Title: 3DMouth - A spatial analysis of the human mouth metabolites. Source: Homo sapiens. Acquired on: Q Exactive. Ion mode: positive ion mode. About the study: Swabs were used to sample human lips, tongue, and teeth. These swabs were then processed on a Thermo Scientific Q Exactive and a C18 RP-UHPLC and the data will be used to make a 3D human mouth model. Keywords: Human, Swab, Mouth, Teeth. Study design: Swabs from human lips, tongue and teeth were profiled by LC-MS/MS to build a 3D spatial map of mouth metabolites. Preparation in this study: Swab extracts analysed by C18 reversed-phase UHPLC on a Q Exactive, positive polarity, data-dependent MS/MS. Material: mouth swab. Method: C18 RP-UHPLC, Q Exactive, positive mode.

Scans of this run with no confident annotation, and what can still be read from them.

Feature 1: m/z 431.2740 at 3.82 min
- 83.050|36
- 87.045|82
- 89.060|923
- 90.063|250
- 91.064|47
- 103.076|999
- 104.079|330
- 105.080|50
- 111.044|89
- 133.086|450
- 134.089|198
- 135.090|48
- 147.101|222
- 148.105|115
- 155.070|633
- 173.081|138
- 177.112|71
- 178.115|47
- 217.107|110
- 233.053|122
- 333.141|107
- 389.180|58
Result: By mass alone: 89.060 C4H9O2+, 87.045 C4H7O2+. Formula candidates: C21H39N2O7+ 0.08. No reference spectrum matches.

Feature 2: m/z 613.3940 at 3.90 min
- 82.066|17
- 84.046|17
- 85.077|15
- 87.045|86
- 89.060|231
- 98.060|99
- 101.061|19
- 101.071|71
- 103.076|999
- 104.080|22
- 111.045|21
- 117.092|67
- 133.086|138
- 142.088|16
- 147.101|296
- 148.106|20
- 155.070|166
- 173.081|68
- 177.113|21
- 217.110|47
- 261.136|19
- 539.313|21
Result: By mass alone: 101.071 C4H9N2O+, 89.060 C4H9O2+, 87.045 C4H7O2+. No formula scored well. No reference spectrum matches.

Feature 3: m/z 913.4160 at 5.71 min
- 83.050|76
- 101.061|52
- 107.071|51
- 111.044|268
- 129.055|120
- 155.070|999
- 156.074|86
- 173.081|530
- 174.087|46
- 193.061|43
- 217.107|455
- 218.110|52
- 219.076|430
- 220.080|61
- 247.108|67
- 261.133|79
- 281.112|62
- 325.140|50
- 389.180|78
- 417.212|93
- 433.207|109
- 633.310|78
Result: By mass alone: 107.071 C4H11O3+, 101.061 C5H9O2+. No formula scored well. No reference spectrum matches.

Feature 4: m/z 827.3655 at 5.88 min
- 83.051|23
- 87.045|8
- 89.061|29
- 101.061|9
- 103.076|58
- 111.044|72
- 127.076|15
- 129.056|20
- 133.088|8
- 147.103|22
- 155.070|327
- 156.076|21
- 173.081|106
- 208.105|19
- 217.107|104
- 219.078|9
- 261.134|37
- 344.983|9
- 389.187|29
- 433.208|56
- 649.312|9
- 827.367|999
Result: Ion formula probably C38H60NaO18+. This ion alone may not settle the call. (p = 0.84).
Fragment ions: 83.051 C5H7O+ | 89.061 C4H9O2+ | 103.076 C5H11O2+ | 111.044 C6H7O2+ | 127.076 C7H11O2+ | 129.056 C6H9O3+ | 147.103 C7H15O3+ | 173.081 C8H13O4+ | 827.367 precursor

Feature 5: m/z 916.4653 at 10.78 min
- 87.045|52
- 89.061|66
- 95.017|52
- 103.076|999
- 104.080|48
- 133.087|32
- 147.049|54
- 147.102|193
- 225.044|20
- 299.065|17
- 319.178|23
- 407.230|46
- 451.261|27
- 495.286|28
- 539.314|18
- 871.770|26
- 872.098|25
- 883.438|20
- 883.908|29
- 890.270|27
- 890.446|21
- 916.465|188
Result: By mass alone: 89.061 C4H9O2+, 87.045 C4H7O2+. No formula scored well. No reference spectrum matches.

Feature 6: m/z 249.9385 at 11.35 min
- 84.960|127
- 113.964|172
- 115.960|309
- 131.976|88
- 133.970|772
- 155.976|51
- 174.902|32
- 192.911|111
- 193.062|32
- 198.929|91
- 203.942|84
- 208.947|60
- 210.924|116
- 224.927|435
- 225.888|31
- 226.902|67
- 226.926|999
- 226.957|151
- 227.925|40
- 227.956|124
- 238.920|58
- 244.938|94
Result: Likely inorganic or metal-containing ion. (p = 0.80)
